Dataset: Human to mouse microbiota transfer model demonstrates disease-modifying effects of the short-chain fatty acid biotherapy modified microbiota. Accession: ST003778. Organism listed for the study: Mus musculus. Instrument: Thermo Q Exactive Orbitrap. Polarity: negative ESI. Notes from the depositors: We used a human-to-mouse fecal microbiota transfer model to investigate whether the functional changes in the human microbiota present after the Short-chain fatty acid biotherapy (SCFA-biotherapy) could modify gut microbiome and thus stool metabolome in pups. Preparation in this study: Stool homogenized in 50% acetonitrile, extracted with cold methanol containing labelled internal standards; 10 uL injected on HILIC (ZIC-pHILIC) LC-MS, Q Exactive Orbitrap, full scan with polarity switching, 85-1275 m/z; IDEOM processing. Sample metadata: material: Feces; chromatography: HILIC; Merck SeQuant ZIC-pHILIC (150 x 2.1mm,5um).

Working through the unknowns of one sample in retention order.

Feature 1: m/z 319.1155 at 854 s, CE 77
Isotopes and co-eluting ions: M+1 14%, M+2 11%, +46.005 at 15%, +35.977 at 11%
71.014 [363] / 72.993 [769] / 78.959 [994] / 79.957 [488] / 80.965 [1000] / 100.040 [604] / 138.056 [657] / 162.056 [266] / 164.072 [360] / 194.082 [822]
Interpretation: Fragments with one fitting formula: 138.056 C7H8NO2-, 100.040 C4H6NO2-, 72.993 C2HO3-, 71.014 C3H3O2-.

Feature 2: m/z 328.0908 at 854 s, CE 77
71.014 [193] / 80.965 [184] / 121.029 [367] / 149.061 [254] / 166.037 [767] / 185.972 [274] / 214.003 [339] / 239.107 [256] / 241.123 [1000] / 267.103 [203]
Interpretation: Losses from the precursor: C6H10O5 to 166.037. Fragments with one fitting formula: 71.014 C3H3O2-.

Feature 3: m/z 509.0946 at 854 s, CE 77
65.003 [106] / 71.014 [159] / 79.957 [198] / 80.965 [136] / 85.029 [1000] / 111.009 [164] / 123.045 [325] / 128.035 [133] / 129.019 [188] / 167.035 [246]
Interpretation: Fragments with one fitting formula: 129.019 C5H5O4-, 128.035 C5H6NO3-, 123.045 C7H7O2-, 111.009 C5H3O3-, 85.029 C4H5O2-, 71.014 C3H3O2-.

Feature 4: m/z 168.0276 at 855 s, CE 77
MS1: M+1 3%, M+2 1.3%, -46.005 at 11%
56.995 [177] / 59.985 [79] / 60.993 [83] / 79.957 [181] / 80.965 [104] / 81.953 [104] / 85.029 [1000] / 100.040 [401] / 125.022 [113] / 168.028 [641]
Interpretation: Best ion formula, uncertain: C5H7NNaO4-. This ion alone may not settle the call.
Peak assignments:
168.028: C5H7NNaO4- precursor
125.022: C4H6NaO3-
100.040: C4H6NO2-
85.029: C4H5O2-
60.993: CHO3-
56.995: H2NaO2-

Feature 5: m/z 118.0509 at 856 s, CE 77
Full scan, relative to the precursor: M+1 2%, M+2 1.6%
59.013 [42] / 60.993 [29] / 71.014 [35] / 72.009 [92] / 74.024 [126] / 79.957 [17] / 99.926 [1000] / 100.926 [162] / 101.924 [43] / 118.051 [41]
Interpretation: Ion formula C4H8NO3-; adduct and structure open.

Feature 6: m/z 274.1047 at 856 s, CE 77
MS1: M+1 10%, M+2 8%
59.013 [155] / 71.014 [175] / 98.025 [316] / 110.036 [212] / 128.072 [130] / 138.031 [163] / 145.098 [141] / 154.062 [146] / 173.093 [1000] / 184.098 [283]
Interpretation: Ranked ion formulas (unconfirmed): C10H16N3O6- (93% of fragment height). Top candidate: [M-H]- of C10H17N3O6. Under C10H16N3O6-: peaks explained: 184.098 C9H14NO3-, 173.093 C7H13N2O3-, 154.062 C6H8N3O2-, 145.098 C6H13N2O2-, 138.031 C5H4N3O2-, 128.072 C6H10NO2-, 110.036 C4H4N3O-, 98.025 C4H4NO2-, 71.014 C3H3O2-, 59.013 C2H3O2-.

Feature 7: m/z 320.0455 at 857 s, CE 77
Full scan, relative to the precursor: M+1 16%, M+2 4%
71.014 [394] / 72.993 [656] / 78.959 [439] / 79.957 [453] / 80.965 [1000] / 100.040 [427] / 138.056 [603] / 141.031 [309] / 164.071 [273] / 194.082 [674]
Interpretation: Fragments with one fitting formula: 141.031 C5H5N2O3-, 138.056 C7H8NO2-, 100.040 C4H6NO2-, 72.993 C2HO3-, 71.014 C3H3O2-.

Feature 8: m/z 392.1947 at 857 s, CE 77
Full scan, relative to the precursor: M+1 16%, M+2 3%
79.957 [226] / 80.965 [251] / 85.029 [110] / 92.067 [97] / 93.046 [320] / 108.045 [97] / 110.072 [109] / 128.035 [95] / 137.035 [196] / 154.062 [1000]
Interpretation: Fragments with one fitting formula: 154.062 C6H8N3O2-, 128.035 C5H6NO3-, 110.072 C5H8N3-, 108.045 C6H6NO-, 93.046 C5H5N2-, 85.029 C4H5O2-.

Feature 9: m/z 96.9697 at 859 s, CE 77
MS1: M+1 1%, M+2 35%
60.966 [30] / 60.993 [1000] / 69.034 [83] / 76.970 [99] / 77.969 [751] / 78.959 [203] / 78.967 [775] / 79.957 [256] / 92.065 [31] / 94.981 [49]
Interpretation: Reads as inorganic or metal-containing ion.

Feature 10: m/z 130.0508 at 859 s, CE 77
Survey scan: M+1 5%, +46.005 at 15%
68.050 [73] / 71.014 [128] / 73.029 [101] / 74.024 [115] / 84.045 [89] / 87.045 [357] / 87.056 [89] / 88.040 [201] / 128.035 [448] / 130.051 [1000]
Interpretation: Ion formula C5H8NO3-; adduct and structure open.
Peak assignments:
130.051: C5H8NO3- precursor
88.040: C3H6NO2-
87.045: C4H7O2-
84.045: C4H6NO-
74.024: C2H4NO2-
73.029: C3H5O2-
71.014: C3H3O2-
68.050: C4H6N-

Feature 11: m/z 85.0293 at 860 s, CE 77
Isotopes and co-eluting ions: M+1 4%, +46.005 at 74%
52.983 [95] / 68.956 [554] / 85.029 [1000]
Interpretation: Ion formula C4H5O2-; adduct and structure open. Possibly formed in the source.

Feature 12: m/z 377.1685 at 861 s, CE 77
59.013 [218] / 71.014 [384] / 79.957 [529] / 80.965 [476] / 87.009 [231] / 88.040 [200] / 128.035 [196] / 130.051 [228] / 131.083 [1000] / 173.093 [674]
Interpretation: Fragments with one fitting formula: 173.093 C7H13N2O3-, 131.083 C5H11N2O2-, 130.051 C5H8NO3-, 128.035 C5H6NO3-, 88.040 C3H6NO2-, 87.009 C3H3O3-, 71.014 C3H3O2-, 59.013 C2H3O2-. Ranked ion formulas (unconfirmed): C15H29N4O3S2- (96% of fragment height). The spectrum may be mixed.

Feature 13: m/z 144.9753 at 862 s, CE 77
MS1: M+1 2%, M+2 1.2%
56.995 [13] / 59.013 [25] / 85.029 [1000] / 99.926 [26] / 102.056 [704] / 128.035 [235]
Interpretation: No confident match or formula.

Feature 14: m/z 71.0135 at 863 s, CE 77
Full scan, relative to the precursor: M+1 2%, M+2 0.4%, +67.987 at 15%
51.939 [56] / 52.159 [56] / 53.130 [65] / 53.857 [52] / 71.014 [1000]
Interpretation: Ion formula C3H3O2-; adduct and structure open. Possibly formed in the source.

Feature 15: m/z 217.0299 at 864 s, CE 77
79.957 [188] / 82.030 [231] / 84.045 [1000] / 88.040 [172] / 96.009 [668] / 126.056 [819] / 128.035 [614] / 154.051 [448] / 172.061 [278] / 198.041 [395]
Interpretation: Fragments with one fitting formula: 154.051 C7H8NO3-, 128.035 C5H6NO3-, 126.056 C6H8NO2-, 96.009 C4H2NO2-, 88.040 C3H6NO2-, 84.045 C4H6NO-, 82.030 C4H4NO-. The spectrum may be mixed.

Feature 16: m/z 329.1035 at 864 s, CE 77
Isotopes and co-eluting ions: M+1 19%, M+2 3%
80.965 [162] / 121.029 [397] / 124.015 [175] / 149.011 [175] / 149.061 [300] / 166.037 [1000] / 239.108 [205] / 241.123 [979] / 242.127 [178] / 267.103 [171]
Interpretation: Not annotated.

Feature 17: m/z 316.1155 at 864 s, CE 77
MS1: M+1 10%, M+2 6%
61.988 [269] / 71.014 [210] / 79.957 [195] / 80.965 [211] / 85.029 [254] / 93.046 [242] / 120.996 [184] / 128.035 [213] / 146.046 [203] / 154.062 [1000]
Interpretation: Losses from the precursor: C6H10O5 to 154.062. Fragments with one fitting formula: 154.062 C6H8N3O2-, 146.046 C5H8NO4-, 128.035 C5H6NO3-, 93.046 C5H5N2-, 85.029 C4H5O2-, 71.014 C3H3O2-. Ranked ion formulas (unconfirmed): C12H18N3O7- (85% of fragment height).

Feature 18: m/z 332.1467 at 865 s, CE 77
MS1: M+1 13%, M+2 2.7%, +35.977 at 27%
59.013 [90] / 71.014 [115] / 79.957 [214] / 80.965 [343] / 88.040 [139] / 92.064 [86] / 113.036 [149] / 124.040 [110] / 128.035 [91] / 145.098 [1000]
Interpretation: Fragments with one fitting formula: 145.098 C6H13N2O2-, 128.035 C5H6NO3-, 124.040 C6H6NO2-, 113.036 C4H5N2O2-, 88.040 C3H6NO2-, 71.014 C3H3O2-, 59.013 C2H3O2-.

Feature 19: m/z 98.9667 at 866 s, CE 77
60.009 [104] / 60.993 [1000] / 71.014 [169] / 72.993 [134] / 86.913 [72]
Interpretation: No annotation.

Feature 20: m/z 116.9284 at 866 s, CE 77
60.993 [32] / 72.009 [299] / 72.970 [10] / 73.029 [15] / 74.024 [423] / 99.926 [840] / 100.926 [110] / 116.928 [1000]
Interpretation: No confident match or formula.

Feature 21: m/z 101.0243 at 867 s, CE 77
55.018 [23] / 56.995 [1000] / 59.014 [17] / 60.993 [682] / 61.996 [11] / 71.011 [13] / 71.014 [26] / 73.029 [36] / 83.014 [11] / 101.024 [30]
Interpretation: Ion formula C4H5O3-; adduct and structure open. Much of the strong signal is not assigned to this ion. The spectrum may be mixed.

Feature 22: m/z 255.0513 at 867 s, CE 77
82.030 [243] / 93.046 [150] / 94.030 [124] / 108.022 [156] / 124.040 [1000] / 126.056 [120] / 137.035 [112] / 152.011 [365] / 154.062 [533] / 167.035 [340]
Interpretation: Fragments with one fitting formula: 124.040 C6H6NO2-, 94.030 C5H4NO-, 93.046 C5H5N2-, 82.030 C4H4NO-. The spectrum may be mixed.

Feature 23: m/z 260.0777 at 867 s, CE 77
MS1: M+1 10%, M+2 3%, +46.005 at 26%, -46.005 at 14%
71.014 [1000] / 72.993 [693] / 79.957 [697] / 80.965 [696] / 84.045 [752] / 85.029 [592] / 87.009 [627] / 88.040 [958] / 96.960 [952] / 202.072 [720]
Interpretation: Best ion formula, uncertain: C10H14NO7-.
Peak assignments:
202.072: C8H12NO5-
88.040: C3H6NO2-
87.009: C3H3O3-
85.029: C4H5O2-
84.045: C4H6NO-
72.993: C2HO3-
71.014: C3H3O2-

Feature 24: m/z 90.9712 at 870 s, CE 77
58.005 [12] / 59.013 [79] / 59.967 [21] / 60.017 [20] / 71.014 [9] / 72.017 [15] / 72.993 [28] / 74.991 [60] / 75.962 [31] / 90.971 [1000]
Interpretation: Unknown.

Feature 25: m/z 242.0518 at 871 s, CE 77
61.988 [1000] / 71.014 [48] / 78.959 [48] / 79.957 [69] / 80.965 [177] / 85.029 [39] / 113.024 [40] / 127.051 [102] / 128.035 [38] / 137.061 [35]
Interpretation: Losses from the precursor: C6H12O6 to 61.988. Ranked ion formulas (unconfirmed): C7H16NO4S2- (75% of fragment height); C6H12NO9- (57% of fragment height).

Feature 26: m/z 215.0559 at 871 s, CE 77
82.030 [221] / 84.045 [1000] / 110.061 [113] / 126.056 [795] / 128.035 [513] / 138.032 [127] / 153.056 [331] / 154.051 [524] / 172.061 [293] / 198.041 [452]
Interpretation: Best ion formula, uncertain: C9H11O6-. Much of the strong signal is not assigned to this ion. The spectrum may be mixed.

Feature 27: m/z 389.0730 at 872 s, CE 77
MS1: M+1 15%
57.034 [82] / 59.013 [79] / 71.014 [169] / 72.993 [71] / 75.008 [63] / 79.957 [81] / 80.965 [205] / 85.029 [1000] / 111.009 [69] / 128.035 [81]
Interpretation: Fragments with one fitting formula: 128.035 C5H6NO3-, 111.009 C5H3O3-, 85.029 C4H5O2-, 75.008 C2H3O3-, 72.993 C2HO3-, 71.014 C3H3O2-, 59.013 C2H3O2-, 57.034 C3H5O-.

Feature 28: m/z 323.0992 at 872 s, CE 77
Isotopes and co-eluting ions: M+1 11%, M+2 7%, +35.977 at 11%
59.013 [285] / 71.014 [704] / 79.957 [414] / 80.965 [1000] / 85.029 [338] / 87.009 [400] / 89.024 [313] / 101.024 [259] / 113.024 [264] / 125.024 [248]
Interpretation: Best ion formula, uncertain: C12H19O10-.
Peak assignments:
125.024: C6H5O3-
113.024: C5H5O3-
101.024: C4H5O3-
89.024: C3H5O3-
87.009: C3H3O3-
85.029: C4H5O2-
71.014: C3H3O2-
59.013: C2H3O2-

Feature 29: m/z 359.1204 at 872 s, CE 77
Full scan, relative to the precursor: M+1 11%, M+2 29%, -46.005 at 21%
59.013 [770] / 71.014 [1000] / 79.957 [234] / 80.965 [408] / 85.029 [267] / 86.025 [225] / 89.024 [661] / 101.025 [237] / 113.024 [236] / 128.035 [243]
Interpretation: Ranked ion formulas (unconfirmed): C13H19N4O8- (89% of fragment height). Under C13H19N4O8-: fragments: 128.035 C5H6NO3-, 113.024 C5H5O3-, 101.025 C4H5O3-, 89.024 C3H5O3-, 86.025 C3H4NO2-, 85.029 C4H5O2-, 71.014 C3H3O2-, 59.013 C2H3O2-.

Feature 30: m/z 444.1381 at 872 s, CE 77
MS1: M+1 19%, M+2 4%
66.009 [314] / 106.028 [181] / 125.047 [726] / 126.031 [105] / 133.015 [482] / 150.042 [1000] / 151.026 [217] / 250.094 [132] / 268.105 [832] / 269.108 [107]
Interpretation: Losses from the precursor: C6H8O6 to 268.105.

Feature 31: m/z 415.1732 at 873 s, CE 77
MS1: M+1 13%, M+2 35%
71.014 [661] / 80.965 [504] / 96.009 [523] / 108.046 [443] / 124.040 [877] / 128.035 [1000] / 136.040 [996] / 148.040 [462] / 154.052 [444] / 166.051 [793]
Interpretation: Fragments with one fitting formula: 128.035 C5H6NO3-, 124.040 C6H6NO2-, 108.046 C6H6NO-, 96.009 C4H2NO2-, 71.014 C3H3O2-. Ranked ion formulas (unconfirmed): C19H31N2O4S2- (91% of fragment height).

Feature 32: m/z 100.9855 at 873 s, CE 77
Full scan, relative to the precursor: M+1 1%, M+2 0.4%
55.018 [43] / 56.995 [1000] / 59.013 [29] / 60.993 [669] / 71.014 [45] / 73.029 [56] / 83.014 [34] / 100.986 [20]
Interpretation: Losses from the precursor: CO2 to 56.995.

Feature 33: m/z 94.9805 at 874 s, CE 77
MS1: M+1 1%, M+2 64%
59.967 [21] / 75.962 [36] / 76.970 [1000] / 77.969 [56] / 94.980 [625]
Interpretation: Reads as inorganic or metal-containing ion. This scan alone may not settle the call.

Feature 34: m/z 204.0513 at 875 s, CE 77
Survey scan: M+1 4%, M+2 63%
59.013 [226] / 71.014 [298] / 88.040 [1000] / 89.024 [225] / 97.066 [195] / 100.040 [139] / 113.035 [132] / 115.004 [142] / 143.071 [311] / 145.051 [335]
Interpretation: Best ion formula, uncertain: C7H10NO6-. Likely class: Carboxylic acids and derivatives.
Peak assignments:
145.051: C6H9O4-
115.004: C4H3O4-
100.040: C4H6NO2-
97.066: C6H9O-
89.024: C3H5O3-
88.040: C3H6NO2-
71.014: C3H3O2-
59.013: C2H3O2-
